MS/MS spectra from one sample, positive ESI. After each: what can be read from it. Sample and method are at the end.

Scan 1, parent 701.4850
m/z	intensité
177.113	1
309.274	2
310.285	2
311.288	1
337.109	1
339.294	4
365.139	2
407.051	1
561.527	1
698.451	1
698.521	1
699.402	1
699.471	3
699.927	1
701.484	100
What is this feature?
Best ion formula, uncertain: C36H70NaO11+. This scan alone may not settle the call. Eluted at 509 s.

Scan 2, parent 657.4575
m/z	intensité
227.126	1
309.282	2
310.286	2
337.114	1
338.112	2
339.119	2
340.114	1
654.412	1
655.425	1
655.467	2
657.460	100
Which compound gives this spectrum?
Best ion formula, uncertain: C34H66NaO10+. This scan alone may not settle the call. Eluted at 510 s.

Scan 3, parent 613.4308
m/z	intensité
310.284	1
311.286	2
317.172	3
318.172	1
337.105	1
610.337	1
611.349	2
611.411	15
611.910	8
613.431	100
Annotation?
The ion is C32H62NaO9+. This ion alone may not settle the call. Eluted at 512 s.

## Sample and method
Source: Homo sapiens
MS platform: maXis
Preparation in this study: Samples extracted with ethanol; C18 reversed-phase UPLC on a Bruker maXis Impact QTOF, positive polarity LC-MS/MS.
Clinical group: healthy late preterm infant
Material: oral cavity swab
Method: C18 RP-UPLC maXis Impact positive mode
Tags: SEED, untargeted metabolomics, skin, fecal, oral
